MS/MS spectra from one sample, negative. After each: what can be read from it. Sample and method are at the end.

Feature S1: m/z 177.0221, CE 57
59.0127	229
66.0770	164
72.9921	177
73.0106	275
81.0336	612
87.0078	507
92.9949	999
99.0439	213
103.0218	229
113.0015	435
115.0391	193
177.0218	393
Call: Tentative composition C6H9O4S-. RT 1.6 min.
Peaks:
- m/z 59.0127 C2H3O2- loss of C4H6O2S
- m/z 72.9921 C2HO3- loss of C4H8OS
- m/z 73.0106 C3H5S- loss of C3H4O4
- m/z 81.0336 C5H5O- loss of CH4O3S
- m/z 87.0078 C3H3O3- loss of C3H6OS
- m/z 99.0439 C5H7O2- loss of CH2O2S
- m/z 103.0218 C4H7OS- loss of C2H2O3
- m/z 115.0391 C5H7O3- loss of CH2OS
- m/z 177.0218 C6H9O4S- (precursor)

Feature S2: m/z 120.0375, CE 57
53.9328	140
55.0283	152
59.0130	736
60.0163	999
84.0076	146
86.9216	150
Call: Tentative composition C4H7O4-. What was isolated is the M+1 isotope of that ion. RT 1.6 min.

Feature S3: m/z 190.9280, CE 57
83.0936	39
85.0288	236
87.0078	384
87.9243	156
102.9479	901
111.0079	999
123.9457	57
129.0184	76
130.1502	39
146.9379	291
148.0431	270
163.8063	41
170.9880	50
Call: Likely inorganic or metal-containing ion. The spectrum may be mixed. RT 1.8 min.

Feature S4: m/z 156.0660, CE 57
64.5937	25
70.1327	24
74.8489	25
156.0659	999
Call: Tentative composition C7H10NO3-. A better scan would help confirm this. RT 1.5 min.

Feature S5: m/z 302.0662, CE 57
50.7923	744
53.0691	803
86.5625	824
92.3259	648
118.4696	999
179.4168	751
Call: Composition C10H13ClN5O4-; not identified further. This ion alone may not settle the call. Much of the strong signal is not assigned to this ion. RT 1.7 min.

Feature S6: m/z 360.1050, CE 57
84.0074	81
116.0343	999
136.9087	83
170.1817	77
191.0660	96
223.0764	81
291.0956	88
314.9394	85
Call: No formula scored well. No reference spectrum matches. RT 1.7 min.

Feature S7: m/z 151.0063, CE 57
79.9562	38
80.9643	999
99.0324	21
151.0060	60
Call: C4H7O4S-; most likely C4H8O4S as [M-H]-. No structure assigned. RT 1.6 min.
Peaks:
- m/z 80.9643 HO3S- loss of C4H6O
- m/z 151.0060 C4H7O4S- (precursor)
Ranked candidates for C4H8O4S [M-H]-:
- 3-oxobutane-1-sulfonic acid, CC(=O)CCS(=O)(=O)O: 7%
- C=C(CO)CS(=O)(=O)O (in silico): 3%
- none of these: 90%

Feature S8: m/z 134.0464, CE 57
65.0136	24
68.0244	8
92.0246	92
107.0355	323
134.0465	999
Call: [M-H]- of C5H5N5; best candidate, uncertain: Adenine, Nc1nc[nH]c2ncnc1-2. A better scan would help confirm this. RT 1.6 min.
Peaks:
- m/z 65.0136 C3HN2- loss of C2H3N3
- m/z 92.0246 C4H2N3- loss of CH2N2
- m/z 107.0355 C4H3N4- loss of HCN
- m/z 134.0465 C5H4N5- (precursor)
Ranked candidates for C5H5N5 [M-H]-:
- Adenine, Nc1nc[nH]c2ncnc1-2: 61%
- none of these: 39%

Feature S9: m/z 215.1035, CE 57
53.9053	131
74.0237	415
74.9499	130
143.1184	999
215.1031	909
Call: Tentative composition C9H15N2O4-. RT 1.5 min.
Peaks:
- m/z 74.0237 C2H4NO2- loss of C7H11NO2
- m/z 143.1184 C7H15N2O- loss of C2O3
- m/z 215.1031 C9H15N2O4- (precursor)

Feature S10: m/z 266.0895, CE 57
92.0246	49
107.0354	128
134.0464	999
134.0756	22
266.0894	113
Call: Likely Adenosine, Nc1ncnc2c1ncn2C1OC(CO)C(O)C1O (C10H13N5O4, [M-H]-). RT 1.7 min.
Peaks:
- m/z 92.0246 C4H2N3- loss of C6H10N2O4
- m/z 134.0464 C5H4N5- deprotonated adenine
- m/z 266.0894 C10H12N5O4- (precursor)
Ranked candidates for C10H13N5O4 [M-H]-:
- Adenosine, Nc1ncnc2c1ncn2C1OC(CO)C(O)C1O: 78%
- none of these: 22%

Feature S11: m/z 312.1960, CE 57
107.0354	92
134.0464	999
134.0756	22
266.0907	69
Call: Ranked ion formulas (unconfirmed): C12H30N3O4S-, score 0.36. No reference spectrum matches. The spectrum may be mixed. RT 1.7 min.

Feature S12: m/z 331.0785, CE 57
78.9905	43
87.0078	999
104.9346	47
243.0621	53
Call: Tentative composition C12H15N2O9-. RT 1.7 min.
Peaks:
- m/z 87.0078 C3H3O3-
- m/z 243.0621 C9H11N2O6- loss of C3H4O3

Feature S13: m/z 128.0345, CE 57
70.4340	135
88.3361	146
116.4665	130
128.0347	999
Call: Tentative composition C5H6NO3-. A better scan would help confirm this. RT 1.6 min.

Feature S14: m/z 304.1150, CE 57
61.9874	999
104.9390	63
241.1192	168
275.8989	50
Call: Tentative composition C11H18N3O7-. A better scan would help confirm this. RT 1.6 min.

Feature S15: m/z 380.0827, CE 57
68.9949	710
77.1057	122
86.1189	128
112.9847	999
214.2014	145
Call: Likely Adenosine, Nc1ncnc2c1ncn2C1OC(CO)C(O)C1O (C10H13N5O4, [M+CF3COO]-). This ion alone may not settle the call. RT 1.8 min.
Peaks:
- m/z 68.9949 CF3-
- m/z 112.9847 C2F3O2-

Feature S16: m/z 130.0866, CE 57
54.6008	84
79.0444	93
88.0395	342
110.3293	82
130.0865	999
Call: C6H12NO2-; most likely C6H13NO2 as [M-H]-. No structure assigned. A better scan would help confirm this. RT 1.6 min.
Peaks:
- m/z 88.0395 C3H6NO2- loss of C3H6
- m/z 130.0865 C6H12NO2- (precursor)
Ranked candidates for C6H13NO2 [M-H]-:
- Isoleucine, CCC(C)C(N)C(=O)O: 27%
- none of these: 73%

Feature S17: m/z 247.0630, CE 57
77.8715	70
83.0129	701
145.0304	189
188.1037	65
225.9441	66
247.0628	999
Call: Ranked ion formulas (unconfirmed): C10H15O5S-, score 0.23. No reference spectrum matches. RT 1.6 min.

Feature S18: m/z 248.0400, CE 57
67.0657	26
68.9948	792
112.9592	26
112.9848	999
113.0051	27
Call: Likely Adenine, Nc1nc[nH]c2ncnc1-2 (C5H5N5, [M+CF3COO]-). This ion alone may not settle the call. RT 1.7 min.
Peaks:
- m/z 68.9948 CF3- loss of C6H5N5O2
- m/z 112.9848 C2F3O2- loss of C5H5N5

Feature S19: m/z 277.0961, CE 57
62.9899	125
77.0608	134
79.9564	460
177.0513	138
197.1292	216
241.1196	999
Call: C11H18ClN2O4-; most likely C11H18N2O4 as [M+Cl]-. No structure assigned. This ion alone may not settle the call. RT 1.6 min.
Peaks:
- m/z 77.0608 C3H9O2-
- m/z 197.1292 C10H17N2O2- loss of CHClO2
- m/z 241.1196 C11H17N2O4- loss of HCl

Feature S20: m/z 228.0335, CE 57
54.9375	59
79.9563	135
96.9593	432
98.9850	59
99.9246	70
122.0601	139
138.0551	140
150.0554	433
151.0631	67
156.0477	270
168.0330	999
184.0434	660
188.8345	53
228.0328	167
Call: C9H10NO4S-; most likely C9H11NO4S as [M-H]-. No structure assigned. The spectrum may be mixed. RT 1.6 min.
Peaks:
- m/z 96.9593 HO4S- loss of C9H9N
- m/z 122.0601 C7H8NO- loss of C2H2O3S
- m/z 138.0551 C7H8NO2- loss of C2H2O2S
- m/z 150.0554 C8H8NO2- loss of CH2O2S
- m/z 156.0477 C7H10NOS- loss of C2O3
- m/z 184.0434 C8H10NO2S- loss of CO2
- m/z 228.0328 C9H10NO4S- (precursor)

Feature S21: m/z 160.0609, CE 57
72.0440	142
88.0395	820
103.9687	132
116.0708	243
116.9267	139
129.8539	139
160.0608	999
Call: Likely 2-(2-hydroxypropanoylamino)propanoic acid, CC(O)C(=O)NC(C)C(=O)O (C6H11NO4, [M-H]-). RT 1.6 min.
Peaks:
- m/z 72.0440 C3H6NO- loss of C3H4O3
- m/z 88.0395 C3H6NO2- loss of C3H4O2
- m/z 116.0708 C5H10NO2- loss of CO2
- m/z 160.0608 C6H10NO4- (precursor)
Ranked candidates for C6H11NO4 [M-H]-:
- 2-(2-hydroxypropanoylamino)propanoic acid, CC(O)C(=O)NC(C)C(=O)O: 71%
- none of these: 29%

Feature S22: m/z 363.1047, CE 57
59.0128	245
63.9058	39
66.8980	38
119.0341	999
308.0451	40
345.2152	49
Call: Ranked ion formulas (unconfirmed): C13H19N2O10-, score 0.31. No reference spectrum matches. RT 1.6 min.

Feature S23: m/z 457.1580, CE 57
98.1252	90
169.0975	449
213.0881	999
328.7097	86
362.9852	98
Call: No formula scored well. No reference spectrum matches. RT 1.7 min.

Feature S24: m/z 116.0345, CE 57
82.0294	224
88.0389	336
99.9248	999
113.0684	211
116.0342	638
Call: Composition C4H6NO3-; not identified further. A better scan would help confirm this. RT 1.6 min.

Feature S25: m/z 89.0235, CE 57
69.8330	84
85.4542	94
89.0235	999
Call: Composition C3H5O3-; not identified further. A better scan would help confirm this. RT 1.7 min.

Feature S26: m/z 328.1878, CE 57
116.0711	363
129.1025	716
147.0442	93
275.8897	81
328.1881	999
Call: Composition C15H26N3O5-; not identified further. A better scan would help confirm this. RT 1.8 min.
Peaks:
- m/z 116.0711 C5H10NO2-
- m/z 129.1025 C6H13N2O- loss of C9H13NO4
- m/z 147.0442 C9H7O2- loss of C6H19N3O3
- m/z 328.1881 C15H26N3O5- (precursor)

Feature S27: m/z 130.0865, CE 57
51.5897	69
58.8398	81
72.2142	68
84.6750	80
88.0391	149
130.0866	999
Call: Composition C6H12NO2-; not identified further. A better scan would help confirm this. RT 1.7 min.

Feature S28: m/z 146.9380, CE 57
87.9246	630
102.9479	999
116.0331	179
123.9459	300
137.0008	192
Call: Probably not a sample metabolite as such: iron adduct ion, FeC2H3O4-. RT 1.8 min.

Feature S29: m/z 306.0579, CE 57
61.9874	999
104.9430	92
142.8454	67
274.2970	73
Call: Likely inorganic or metal-containing ion. RT 1.7 min.

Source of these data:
Mass spectrometer: Thermo Q Exactive HF hybrid Orbitrap
Preparation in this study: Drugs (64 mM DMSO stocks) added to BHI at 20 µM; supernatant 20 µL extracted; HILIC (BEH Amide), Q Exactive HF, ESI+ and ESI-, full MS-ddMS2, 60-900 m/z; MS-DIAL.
Treatment: Moclobemide
Medium: Brain Heart Infusion
Dose: 20 µM
Material: bacterial growth medium
Run type: medium control
Data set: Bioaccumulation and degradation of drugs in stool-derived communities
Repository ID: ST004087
